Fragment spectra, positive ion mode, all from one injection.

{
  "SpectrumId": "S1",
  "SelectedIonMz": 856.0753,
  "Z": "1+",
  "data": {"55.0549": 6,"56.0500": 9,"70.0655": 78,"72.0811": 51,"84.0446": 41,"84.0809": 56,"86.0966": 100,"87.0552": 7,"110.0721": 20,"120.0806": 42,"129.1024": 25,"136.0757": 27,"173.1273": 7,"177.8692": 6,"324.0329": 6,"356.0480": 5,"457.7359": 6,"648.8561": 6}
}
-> Small ions: 136.0757 C8H10NO+, 129.1024 C6H13N2O+, 120.0806 C8H10N+, 87.0552 C3H7N2O+, 86.0966 C5H12N+, 84.0809 C5H10N+, 84.0446 C4H6NO+, 72.0811 C4H10N+, 70.0655 C4H8N+, 56.0500 C3H6N+, 55.0549 C4H7+. No confident formula. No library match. Elutes at 5.4 min.

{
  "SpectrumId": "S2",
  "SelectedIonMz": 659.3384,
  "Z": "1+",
  "data": {"70.0656": [24, "C4H8N+"],"84.0811": [54, "C5H10N+"],"88.8628": 5,"110.0717": [5, "C5H8N3+"],"115.9970": 6,"126.0914": [100, "C7H12NO+"],"129.1021": [9, "C6H13N2O+"],"143.1178": [7, "C7H15N2O+"],"261.0928": [7, "C6H17N2O9+"],"261.8960": 6,"285.1562": 13,"297.9671": 6,"327.6891": 6,"575.1672": 7}
}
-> Ion C27H47N8O11+, likely [M+H]+ of C27H46N8O11; structure open. Class: Polypeptides. Confidence 0.90. Elutes at 0.7 min.

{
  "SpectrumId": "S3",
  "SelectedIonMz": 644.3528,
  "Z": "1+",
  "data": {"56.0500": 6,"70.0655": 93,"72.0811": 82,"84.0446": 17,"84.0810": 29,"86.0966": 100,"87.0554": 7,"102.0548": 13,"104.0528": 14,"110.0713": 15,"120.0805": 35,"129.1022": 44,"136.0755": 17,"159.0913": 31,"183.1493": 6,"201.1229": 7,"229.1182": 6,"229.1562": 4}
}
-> Small ions: 159.0913 C10H11N2+, 136.0755 C8H10NO+, 129.1022 C6H13N2O+, 120.0805 C8H10N+, 110.0713 C5H8N3+, 102.0548 C4H8NO2+, 87.0554 C3H7N2O+, 86.0966 C5H12N+, 84.0810 C5H10N+, 84.0446 C4H6NO+, 72.0811 C4H10N+, 70.0655 C4H8N+, 56.0500 C3H6N+. No confident formula. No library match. Elutes at 3.4 min.

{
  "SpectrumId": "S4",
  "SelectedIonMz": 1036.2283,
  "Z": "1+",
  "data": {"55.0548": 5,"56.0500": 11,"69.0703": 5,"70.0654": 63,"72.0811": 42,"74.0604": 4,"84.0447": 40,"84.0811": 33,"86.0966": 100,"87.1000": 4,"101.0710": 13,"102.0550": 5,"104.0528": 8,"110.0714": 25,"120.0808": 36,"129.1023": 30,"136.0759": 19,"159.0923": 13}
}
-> Small ions: 159.0923 C10H11N2+, 136.0759 C8H10NO+, 129.1023 C6H13N2O+, 120.0808 C8H10N+, 110.0714 C5H8N3+, 101.0710 C4H9N2O+, 86.0966 C5H12N+, 84.0811 C5H10N+, 84.0447 C4H6NO+, 72.0811 C4H10N+, 70.0654 C4H8N+, 56.0500 C3H6N+. No confident formula. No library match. Elutes at 4.9 min.

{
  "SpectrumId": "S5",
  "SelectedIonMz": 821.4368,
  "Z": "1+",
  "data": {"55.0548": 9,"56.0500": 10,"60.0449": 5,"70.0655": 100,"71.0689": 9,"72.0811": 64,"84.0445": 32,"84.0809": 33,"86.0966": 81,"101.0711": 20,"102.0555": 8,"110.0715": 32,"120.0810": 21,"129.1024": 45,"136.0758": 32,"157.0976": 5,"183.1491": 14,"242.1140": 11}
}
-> Small ions: 157.0976 C7H13N2O2+, 136.0758 C8H10NO+, 129.1024 C6H13N2O+, 120.0810 C8H10N+, 110.0715 C5H8N3+, 102.0555 C4H8NO2+, 101.0711 C4H9N2O+, 86.0966 C5H12N+, 84.0809 C5H10N+, 84.0445 C4H6NO+, 72.0811 C4H10N+, 70.0655 C4H8N+, 56.0500 C3H6N+, 55.0548 C4H7+. No confident formula. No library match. Elutes at 3.8 min.

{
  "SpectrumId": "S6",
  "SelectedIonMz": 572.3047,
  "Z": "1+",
  "data": {"70.0655": [20, "C4H8N+"],"72.0812": [8, "C4H10N+"],"84.0809": [36, "C5H10N+"],"86.0967": [10, "C5H12N+"],"110.0713": [12, "C5H8N3+"],"116.0709": 3,"126.0914": [100, "C7H12NO+"],"129.1024": [10, "C6H13N2O+"],"132.0768": 3,"159.0764": [6, "C6H11N2O3+"],"185.1647": 3,"187.1080": 3,"228.1346": [7, "C10H18N3O3+"],"233.1244": [8, "C8H17N4O4+"],"285.1559": [8, "C12H21N4O4+"],"386.2035": [9, "C16H28N5O6+"],"439.2307": [9, "C19H31N6O6+"],"457.2421": 16}
}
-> Ion C24H42N7O9+, likely [M+H]+ of C24H41N7O9; structure open. A better scan would help confirm this. Confidence 0.73. Elutes at 0.6 min.

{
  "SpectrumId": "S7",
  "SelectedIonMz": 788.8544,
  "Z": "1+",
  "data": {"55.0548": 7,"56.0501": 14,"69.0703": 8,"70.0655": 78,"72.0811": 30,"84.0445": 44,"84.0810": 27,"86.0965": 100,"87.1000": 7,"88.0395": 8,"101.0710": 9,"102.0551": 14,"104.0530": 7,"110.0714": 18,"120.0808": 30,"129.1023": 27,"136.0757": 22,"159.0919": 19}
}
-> Small ions: 159.0919 C10H11N2+, 136.0757 C8H10NO+, 129.1023 C6H13N2O+, 120.0808 C8H10N+, 110.0714 C5H8N3+, 102.0551 C4H8NO2+, 101.0710 C4H9N2O+, 88.0395 C3H6NO2+, 86.0965 C5H12N+, 84.0810 C5H10N+, 84.0445 C4H6NO+, 72.0811 C4H10N+, 70.0655 C4H8N+, 69.0703 C5H9+, 56.0501 C3H6N+, 55.0548 C4H7+. No confident formula. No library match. Elutes at 4.9 min.

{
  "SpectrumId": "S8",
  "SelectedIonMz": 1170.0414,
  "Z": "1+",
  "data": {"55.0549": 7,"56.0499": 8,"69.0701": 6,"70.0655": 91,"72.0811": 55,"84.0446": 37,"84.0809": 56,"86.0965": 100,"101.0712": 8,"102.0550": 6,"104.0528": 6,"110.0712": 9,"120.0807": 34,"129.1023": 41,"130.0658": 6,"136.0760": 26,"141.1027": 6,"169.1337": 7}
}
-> Small ions: 169.1337 C9H17N2O+, 141.1027 C7H13N2O+, 136.0760 C8H10NO+, 130.0658 C9H8N+, 129.1023 C6H13N2O+, 120.0807 C8H10N+, 110.0712 C5H8N3+, 102.0550 C4H8NO2+, 101.0712 C4H9N2O+, 86.0965 C5H12N+, 84.0809 C5H10N+, 84.0446 C4H6NO+, 72.0811 C4H10N+, 70.0655 C4H8N+, 69.0701 C5H9+, 56.0499 C3H6N+, 55.0549 C4H7+. No confident formula. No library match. Elutes at 4.6 min.

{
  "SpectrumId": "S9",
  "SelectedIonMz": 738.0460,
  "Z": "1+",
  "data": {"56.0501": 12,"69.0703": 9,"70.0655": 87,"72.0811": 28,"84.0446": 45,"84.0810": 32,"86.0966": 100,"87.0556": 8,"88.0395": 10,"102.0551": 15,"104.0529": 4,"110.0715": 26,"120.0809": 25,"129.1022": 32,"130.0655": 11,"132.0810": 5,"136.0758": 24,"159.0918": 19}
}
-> Small ions: 159.0918 C10H11N2+, 136.0758 C8H10NO+, 130.0655 C9H8N+, 129.1022 C6H13N2O+, 120.0809 C8H10N+, 110.0715 C5H8N3+, 102.0551 C4H8NO2+, 88.0395 C3H6NO2+, 87.0556 C3H7N2O+, 86.0966 C5H12N+, 84.0810 C5H10N+, 84.0446 C4H6NO+, 72.0811 C4H10N+, 70.0655 C4H8N+, 69.0703 C5H9+, 56.0501 C3H6N+. No confident formula. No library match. Elutes at 4.9 min.

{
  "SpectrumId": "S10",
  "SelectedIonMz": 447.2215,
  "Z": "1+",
  "data": {"56.0501": [4, "C3H6N+"],"70.0655": [100, "C4H8N+"],"72.0811": [40, "C4H10N+"],"74.0604": [7, "C3H8NO+"],"84.0445": [15, "C4H6NO+"],"84.0810": [19, "C5H10N+"],"86.0965": [76, "C5H12N+"],"110.0713": [16, "C5H8N3+"],"116.0709": [33, "C5H10NO2+"],"120.0810": [7, "C8H10N+"],"129.1024": [21, "C6H13N2O+"],"136.0757": [37, "C8H10NO+"],"141.1023": [42, "C7H13N2O+"],"169.0974": [91, "C8H13N2O2+"],"201.1246": 4,"279.1338": [19, "C14H19N2O4+"],"332.1597": [22, "C17H22N3O4+"],"447.2276": [4, "precursor"]}
}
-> Ion C22H31N4O6+, likely [M+H]+ of C22H30N4O6; structure open. Confidence 0.86. Elutes at 2.0 min.
Structure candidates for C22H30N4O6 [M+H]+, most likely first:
- CC(NC(=O)C1CCCN1)C(=O)NC(Cc1ccc(O)cc1)C(=O)N1CCCC1C(=O)O (in silico): 0.08
- CC(N)C(=O)N1CCCC1C(=O)NC(Cc1ccc(O)cc1)C(=O)N1CCCC1C(=O)O (in silico): 0.07
- something else: 0.85

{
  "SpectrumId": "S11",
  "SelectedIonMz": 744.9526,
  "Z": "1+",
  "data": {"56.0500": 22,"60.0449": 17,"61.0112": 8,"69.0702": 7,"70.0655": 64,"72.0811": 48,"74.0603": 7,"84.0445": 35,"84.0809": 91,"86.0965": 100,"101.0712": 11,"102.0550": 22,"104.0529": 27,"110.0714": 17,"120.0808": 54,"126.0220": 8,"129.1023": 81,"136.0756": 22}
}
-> Small ions: 136.0756 C8H10NO+, 129.1023 C6H13N2O+, 120.0808 C8H10N+, 110.0714 C5H8N3+, 102.0550 C4H8NO2+, 101.0712 C4H9N2O+, 86.0965 C5H12N+, 84.0809 C5H10N+, 84.0445 C4H6NO+, 74.0603 C3H8NO+, 72.0811 C4H10N+, 70.0655 C4H8N+, 69.0702 C5H9+, 60.0449 C2H6NO+, 56.0500 C3H6N+. No confident formula. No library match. Elutes at 3.7 min.

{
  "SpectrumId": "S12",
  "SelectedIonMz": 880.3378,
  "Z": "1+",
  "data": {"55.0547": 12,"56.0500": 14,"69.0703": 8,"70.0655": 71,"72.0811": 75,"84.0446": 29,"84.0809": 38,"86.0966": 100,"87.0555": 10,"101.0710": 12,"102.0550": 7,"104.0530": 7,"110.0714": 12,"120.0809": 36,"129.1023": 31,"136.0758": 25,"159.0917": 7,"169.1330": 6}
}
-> Small ions: 159.0917 C10H11N2+, 136.0758 C8H10NO+, 129.1023 C6H13N2O+, 120.0809 C8H10N+, 110.0714 C5H8N3+, 102.0550 C4H8NO2+, 101.0710 C4H9N2O+, 87.0555 C3H7N2O+, 86.0966 C5H12N+, 84.0809 C5H10N+, 84.0446 C4H6NO+, 72.0811 C4H10N+, 70.0655 C4H8N+, 69.0703 C5H9+, 56.0500 C3H6N+, 55.0547 C4H7+. No confident formula. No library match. Elutes at 4.6 min.

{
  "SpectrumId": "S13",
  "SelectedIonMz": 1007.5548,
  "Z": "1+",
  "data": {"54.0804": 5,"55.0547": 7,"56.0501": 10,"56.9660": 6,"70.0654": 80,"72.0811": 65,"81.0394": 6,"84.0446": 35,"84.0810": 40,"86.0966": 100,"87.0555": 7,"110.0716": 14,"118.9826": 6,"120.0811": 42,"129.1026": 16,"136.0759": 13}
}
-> Small ions: 136.0759 C8H10NO+, 129.1026 C6H13N2O+, 120.0811 C8H10N+, 110.0716 C5H8N3+, 87.0555 C3H7N2O+, 86.0966 C5H12N+, 84.0810 C5H10N+, 84.0446 C4H6NO+, 72.0811 C4H10N+, 70.0654 C4H8N+, 56.0501 C3H6N+, 55.0547 C4H7+. No confident formula. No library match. Elutes at 5.4 min.

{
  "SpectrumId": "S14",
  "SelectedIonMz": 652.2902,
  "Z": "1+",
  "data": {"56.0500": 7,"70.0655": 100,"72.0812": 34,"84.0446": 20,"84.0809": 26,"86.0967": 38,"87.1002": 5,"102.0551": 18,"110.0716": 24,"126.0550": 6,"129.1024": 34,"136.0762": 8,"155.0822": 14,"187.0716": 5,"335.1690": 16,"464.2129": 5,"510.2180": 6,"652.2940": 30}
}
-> Small ions: 155.0822 C7H11N2O2+, 136.0762 C8H10NO+, 129.1024 C6H13N2O+, 126.0550 C6H8NO2+, 110.0716 C5H8N3+, 102.0551 C4H8NO2+, 86.0967 C5H12N+, 84.0809 C5H10N+, 84.0446 C4H6NO+, 72.0812 C4H10N+, 70.0655 C4H8N+, 56.0500 C3H6N+. No confident formula. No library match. Elutes at 2.3 min.

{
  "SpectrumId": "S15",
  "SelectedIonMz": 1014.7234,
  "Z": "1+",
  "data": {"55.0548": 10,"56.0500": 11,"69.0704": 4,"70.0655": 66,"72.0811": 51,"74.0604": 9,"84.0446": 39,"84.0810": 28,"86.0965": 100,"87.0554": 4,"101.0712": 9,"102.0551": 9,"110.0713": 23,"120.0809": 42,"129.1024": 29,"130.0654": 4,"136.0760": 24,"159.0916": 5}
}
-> Small ions: 159.0916 C10H11N2+, 136.0760 C8H10NO+, 129.1024 C6H13N2O+, 120.0809 C8H10N+, 110.0713 C5H8N3+, 102.0551 C4H8NO2+, 101.0712 C4H9N2O+, 86.0965 C5H12N+, 84.0810 C5H10N+, 84.0446 C4H6NO+, 74.0604 C3H8NO+, 72.0811 C4H10N+, 70.0655 C4H8N+, 56.0500 C3H6N+, 55.0548 C4H7+. No confident formula. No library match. Elutes at 4.9 min.

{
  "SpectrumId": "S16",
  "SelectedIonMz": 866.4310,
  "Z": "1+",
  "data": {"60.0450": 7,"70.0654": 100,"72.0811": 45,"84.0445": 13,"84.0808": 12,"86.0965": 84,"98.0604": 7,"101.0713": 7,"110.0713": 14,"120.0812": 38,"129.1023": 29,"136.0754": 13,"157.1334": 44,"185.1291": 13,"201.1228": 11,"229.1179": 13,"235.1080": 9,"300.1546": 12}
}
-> Small ions: 129.1023 C6H13N2O+, 120.0812 C8H10N+, 110.0713 C5H8N3+, 101.0713 C4H9N2O+, 98.0604 C5H8NO+, 86.0965 C5H12N+, 84.0808 C5H10N+, 84.0445 C4H6NO+, 72.0811 C4H10N+, 70.0654 C4H8N+, 60.0450 C2H6NO+. No confident formula. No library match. Elutes at 3.4 min.

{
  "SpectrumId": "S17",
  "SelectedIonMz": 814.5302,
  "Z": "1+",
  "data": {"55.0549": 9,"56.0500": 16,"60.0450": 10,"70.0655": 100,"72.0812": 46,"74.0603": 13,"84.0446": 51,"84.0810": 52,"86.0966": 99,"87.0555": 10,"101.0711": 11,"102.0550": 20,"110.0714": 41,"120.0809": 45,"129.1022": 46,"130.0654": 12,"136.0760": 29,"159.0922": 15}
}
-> Small ions: 159.0922 C10H11N2+, 136.0760 C8H10NO+, 130.0654 C9H8N+, 129.1022 C6H13N2O+, 120.0809 C8H10N+, 110.0714 C5H8N3+, 102.0550 C4H8NO2+, 101.0711 C4H9N2O+, 87.0555 C3H7N2O+, 86.0966 C5H12N+, 84.0810 C5H10N+, 84.0446 C4H6NO+, 74.0603 C3H8NO+, 72.0812 C4H10N+, 70.0655 C4H8N+, 60.0450 C2H6NO+, 56.0500 C3H6N+, 55.0549 C4H7+. No confident formula. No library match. Elutes at 4.5 min.
